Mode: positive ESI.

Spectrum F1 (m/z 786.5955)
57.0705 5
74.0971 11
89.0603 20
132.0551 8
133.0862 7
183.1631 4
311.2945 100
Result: [M+NH4]+ of C40H80O13; a weak lead is CCCCCCCCCCCCCCCCCC(=O)OCCOCCOCCOCCOCCOCCOCCOCCOCCOCCOCCO or something close to it. RT = 5.8 min.
Annotated peaks: 57.0705 C4H9+ | 89.0603 C4H9O2+ | 133.0862 C6H13O3+ | 311.2945 C20H39O2+
Ranked candidates for C40H80O13 [M+NH4]+: CCCCCCCCCCCCCCCCCC(=O)OCCOCCOCCOCCOCCOCCOCCOCCOCCOCCOCCO (0.64) | something else (0.36)

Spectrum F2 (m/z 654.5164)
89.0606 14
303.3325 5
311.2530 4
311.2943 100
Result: [M+NH4]+ of C34H68O10; a weak lead is CCCCCCCCCCCCCCCCCC(=O)OCCOCCOCCOCCOCCOCCOCCOCCO or something close to it. Likely class: Fatty Acyls. RT = 5.8 min.
Annotated peaks: 311.2943 C20H39O2+
Ranked candidates for C34H68O10 [M+NH4]+: CCCCCCCCCCCCCCCCCC(=O)OCCOCCOCCOCCOCCOCCOCCOCCO (0.65) | CC(C)CCCCCCCCCCCCCCC(=O)OCCOCCOCCOCCOCCOCCOCCOCCO (0.04) | something else (0.31)

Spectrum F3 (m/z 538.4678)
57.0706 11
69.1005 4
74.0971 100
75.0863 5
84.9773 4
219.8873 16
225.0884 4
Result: Ion formula probably C29H64NO7+. This scan alone may not settle the call. RT = 5.9 min.
Annotated peaks: 57.0706 C4H9+

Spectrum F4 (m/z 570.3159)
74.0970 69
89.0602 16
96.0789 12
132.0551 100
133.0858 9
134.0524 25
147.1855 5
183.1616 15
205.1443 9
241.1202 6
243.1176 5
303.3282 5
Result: Candidate ion formulas, none certain: C27H50NNaO8P+, score 0.13. Low-mass fragments fit 133.0858 C6H13O3+, 89.0602 C4H9O2+, 74.0970 C4H12N+. RT = 5.9 min

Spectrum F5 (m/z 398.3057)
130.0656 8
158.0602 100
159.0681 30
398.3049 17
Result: Ion formula probably C26H40NO2+. RT = 6.0 min.
Annotated peaks: 130.0656 C9H8N+ | 158.0602 C10H8NO+ | 159.0681 C10H9NO+• | 398.3049 C26H40NO2+ (precursor)
Ranked candidates for C26H39NO2 [M+H]+: CCCCCCCCCCCCCCCC(=O)OCc1ccc2cccnc2c1 (in silico) (0.05) | quinolin-4-ylmethyl hexadecanoate, CCCCCCCCCCCCCCCC(=O)OCc1ccnc2ccccc12 (0.05) | something else (0.90)

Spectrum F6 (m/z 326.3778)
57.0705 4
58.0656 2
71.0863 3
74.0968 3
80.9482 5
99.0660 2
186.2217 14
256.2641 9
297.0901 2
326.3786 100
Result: [M]+ of C22H48N; a weak lead is Didecyl-dimethylammonium, CCCCCCCCCC[N+](C)(C)CCCCCCCCCC or something close to it. RT = 6.0 min.
Annotated peaks: 57.0705 C4H9+ | 58.0656 C3H8N+ | 71.0863 C5H11+ | 74.0968 C4H12N+ | 186.2217 C12H28N+ loss of C10H20 | 326.3786 C22H48N+ (precursor)
Ranked candidates for C22H48N [M]+: Didecyl-dimethylammonium, CCCCCCCCCC[N+](C)(C)CCCCCCCCCC (0.52) | something else (0.48)

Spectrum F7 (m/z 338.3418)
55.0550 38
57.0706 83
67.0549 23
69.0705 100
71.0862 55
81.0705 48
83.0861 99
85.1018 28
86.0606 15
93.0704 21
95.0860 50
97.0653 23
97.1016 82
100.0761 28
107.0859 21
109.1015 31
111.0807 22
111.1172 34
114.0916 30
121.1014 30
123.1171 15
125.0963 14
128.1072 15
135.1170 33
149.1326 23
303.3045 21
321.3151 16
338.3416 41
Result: Ion C22H44NO+, likely [M+H]+ of C22H43NO; structure open. RT = 6.1 min.
Annotated peaks: 55.0550 C4H7+ | 57.0706 C4H9+ | 67.0549 C5H7+ | 69.0705 C5H9+ | 71.0862 C5H11+ | 81.0705 C6H9+ | 83.0861 C6H11+ | 85.1018 C6H13+ | 86.0606 C4H8NO+ | 93.0704 C7H9+ | 95.0860 C7H11+ | 97.0653 C6H9O+ | 97.1016 C7H13+ | 100.0761 C5H10NO+ | 107.0859 C8H11+ | 109.1015 C8H13+ | 111.0807 C7H11O+ | 111.1172 C8H15+ | 114.0916 C6H12NO+ | 121.1014 C9H13+ | 123.1171 C9H15+ | 125.0963 C8H13O+ | 128.1072 C7H14NO+ | 135.1170 C10H15+ | 149.1326 C11H17+ loss of C11H27NO | 303.3045 C22H39+ loss of H2O + NH3 | 321.3151 C22H41O+ loss of NH3 | 338.3416 C22H44NO+ (precursor)

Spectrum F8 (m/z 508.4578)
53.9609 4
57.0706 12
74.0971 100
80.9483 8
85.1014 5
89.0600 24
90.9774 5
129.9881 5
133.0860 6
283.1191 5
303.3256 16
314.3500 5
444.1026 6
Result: The ion is C28H62NO6+. Likely class: Organooxygen compounds. This scan alone may not settle the call. RT = 6.1 min.
Annotated peaks: 57.0706 C4H9+ | 85.1014 C6H13+

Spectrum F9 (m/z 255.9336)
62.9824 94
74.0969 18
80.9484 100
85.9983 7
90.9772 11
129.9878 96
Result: Reads as inorganic or metal-containing ion. RT = 6.1 min

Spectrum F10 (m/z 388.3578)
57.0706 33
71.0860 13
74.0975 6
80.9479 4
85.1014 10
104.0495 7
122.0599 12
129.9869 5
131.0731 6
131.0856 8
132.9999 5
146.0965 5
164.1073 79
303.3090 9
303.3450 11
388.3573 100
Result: Ion C26H46NO+, likely [M+H]+ of C26H45NO; structure open. RT = 6.2 min.
Annotated peaks: 57.0706 C4H9+ | 71.0860 C5H11+ | 74.0975 C4H12N+ | 85.1014 C6H13+ | 104.0495 C7H6N+ | 122.0599 C7H8NO+ | 131.0856 C10H11+ | 146.0965 C10H12N+ | 164.1073 C10H14NO+ | 388.3573 C26H46NO+ (precursor)

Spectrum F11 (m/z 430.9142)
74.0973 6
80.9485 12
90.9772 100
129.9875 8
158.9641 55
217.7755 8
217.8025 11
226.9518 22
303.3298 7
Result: Reads as salt cluster ion (C6H6O12Na7+). RT = 6.2 min

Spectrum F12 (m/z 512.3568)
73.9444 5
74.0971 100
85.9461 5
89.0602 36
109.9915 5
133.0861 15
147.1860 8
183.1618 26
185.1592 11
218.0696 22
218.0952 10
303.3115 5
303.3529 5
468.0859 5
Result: Low-mass fragments fit 133.0861 C6H13O3+, 89.0602 C4H9O2+. RT = 6.2 min

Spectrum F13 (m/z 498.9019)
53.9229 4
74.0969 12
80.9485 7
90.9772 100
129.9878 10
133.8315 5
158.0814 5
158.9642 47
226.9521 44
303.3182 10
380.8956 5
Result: Reads as salt cluster ion (C7H3O10F6Na6+). RT = 6.3 min

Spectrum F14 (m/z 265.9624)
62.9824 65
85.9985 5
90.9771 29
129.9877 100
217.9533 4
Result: Reads as inorganic or metal-containing ion. RT = 6.3 min

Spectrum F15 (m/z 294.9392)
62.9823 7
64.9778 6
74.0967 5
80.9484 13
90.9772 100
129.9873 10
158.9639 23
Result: Reads as inorganic or metal-containing ion. RT = 6.4 min

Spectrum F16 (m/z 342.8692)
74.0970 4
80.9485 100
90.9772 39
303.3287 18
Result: Reads as inorganic or metal-containing ion. RT = 6.4 min

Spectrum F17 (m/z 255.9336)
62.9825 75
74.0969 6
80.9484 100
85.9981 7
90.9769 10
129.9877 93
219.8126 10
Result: Reads as inorganic or metal-containing ion. RT = 6.6 min

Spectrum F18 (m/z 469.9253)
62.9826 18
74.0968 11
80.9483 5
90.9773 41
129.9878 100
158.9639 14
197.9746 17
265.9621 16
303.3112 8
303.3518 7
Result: Reads as inorganic or metal-containing ion. RT = 6.6 min

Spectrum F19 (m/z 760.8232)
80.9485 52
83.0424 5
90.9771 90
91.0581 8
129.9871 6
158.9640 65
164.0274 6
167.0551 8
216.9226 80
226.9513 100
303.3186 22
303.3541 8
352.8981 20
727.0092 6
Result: Reads as salt cluster ion (C10H10O20ClNa12+). RT = 6.7 min

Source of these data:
Organism or sample type: Bacillus subtilis
Treatment: sulfamethoxazole
Project: ChemProp2-Xenobiotic Metabolism
